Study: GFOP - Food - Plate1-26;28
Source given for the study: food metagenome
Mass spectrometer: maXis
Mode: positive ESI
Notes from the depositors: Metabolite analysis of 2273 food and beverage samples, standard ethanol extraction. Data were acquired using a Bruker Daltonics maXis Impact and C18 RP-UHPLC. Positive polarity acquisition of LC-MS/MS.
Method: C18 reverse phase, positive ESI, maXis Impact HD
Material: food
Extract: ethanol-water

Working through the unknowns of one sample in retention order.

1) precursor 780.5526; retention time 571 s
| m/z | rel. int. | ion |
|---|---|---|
| 780.5510 | 16 | precursor |
| 723.4885 | 2 |  |
| 722.4810 | 5 |  |
| 721.4771 | 9 | C39H71NaO8P+ (C3H9N lost) |
| 599.4937 | 1 |  |
| 598.4894 | 4 |  |
| 597.4845 | 10 |  |
| 576.5071 | 2 |  |
| 575.5035 | 5 |  |
| 185.0755 | 4 |  |
| 184.0721 | 100 |  |
| 146.9804 | 13 | C2H5NaO4P+ |
| 124.9986 | 2 |  |
| 86.0963 | 2 |  |
Result: Ion formula probably C42H80NNaO8P+. Class: Glycerophospholipids.

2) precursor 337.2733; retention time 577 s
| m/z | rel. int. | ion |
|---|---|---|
| 337.2742 | 9 | precursor |
| 335.3157 | 1 |  |
| 319.2982 | 1 |  |
| 147.1162 | 1 |  |
| 141.0519 | 2 |  |
| 140.0458 | 2 |  |
| 139.0679 | 1 |  |
| 135.1154 | 1 |  |
| 128.0422 | 5 |  |
| 127.0380 | 100 | C6H7O3+ |
| 126.0543 | 39 |  |
| 124.0733 | 1 |  |
| 101.0245 | 4 |  |
| 95.0854 | 1 |  |
| 81.0709 | 1 |  |
Result: Ion formula probably C21H37O3+.

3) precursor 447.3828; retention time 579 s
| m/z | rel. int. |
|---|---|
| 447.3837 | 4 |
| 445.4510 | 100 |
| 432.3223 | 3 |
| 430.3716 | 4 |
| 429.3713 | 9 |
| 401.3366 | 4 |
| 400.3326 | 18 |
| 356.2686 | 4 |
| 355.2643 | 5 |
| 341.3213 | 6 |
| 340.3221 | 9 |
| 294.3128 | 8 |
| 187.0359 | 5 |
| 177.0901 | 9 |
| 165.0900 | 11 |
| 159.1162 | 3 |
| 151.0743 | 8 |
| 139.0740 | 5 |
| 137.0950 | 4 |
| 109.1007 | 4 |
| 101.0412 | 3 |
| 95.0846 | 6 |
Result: Ion formula probably C29H51O3+. Some main peaks are unassigned, so the spectrum may be mixed.

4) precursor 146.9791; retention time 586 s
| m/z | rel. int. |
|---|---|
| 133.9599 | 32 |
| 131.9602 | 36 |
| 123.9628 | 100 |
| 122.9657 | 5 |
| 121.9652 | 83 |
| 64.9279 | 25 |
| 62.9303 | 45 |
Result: Reads as inorganic or metal-containing ion.

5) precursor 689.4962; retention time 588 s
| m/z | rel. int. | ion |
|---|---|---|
| 689.4963 | 100 | precursor |
| 687.4796 | 2 |  |
| 392.2478 | 1 |  |
| 391.2450 | 4 |  |
| 377.2652 | 1 |  |
| 350.3051 | 1 |  |
| 349.1965 | 1 | C18H30NaO5+ |
| 336.2217 | 2 |  |
| 335.2181 | 10 |  |
Result: Ion formula probably C39H70NaO8+.

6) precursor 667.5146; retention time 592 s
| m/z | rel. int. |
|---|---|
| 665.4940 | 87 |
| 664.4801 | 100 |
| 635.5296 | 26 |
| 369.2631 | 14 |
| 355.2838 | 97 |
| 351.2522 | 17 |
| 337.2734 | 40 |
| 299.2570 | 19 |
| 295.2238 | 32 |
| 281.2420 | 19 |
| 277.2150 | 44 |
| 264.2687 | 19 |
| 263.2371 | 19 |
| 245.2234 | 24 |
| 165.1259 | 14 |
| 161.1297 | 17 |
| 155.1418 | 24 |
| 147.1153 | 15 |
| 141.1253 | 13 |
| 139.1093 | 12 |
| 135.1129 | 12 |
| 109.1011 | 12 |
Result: Ion formula probably C39H71O8+.

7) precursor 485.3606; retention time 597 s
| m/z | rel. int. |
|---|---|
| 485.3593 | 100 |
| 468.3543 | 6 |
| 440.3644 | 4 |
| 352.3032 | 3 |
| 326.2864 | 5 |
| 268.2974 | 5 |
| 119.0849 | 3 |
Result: Ion formula probably C29H50NaO4+. A better scan would help confirm this.

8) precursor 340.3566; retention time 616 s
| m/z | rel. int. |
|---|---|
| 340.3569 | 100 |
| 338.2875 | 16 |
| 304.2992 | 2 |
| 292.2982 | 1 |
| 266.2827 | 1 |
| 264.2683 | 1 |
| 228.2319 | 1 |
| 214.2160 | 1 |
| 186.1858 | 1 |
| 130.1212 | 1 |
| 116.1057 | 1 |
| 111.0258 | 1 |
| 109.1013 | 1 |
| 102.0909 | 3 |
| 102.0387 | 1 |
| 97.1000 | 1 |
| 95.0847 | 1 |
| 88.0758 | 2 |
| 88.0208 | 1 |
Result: Ion formula probably C22H46NO+.
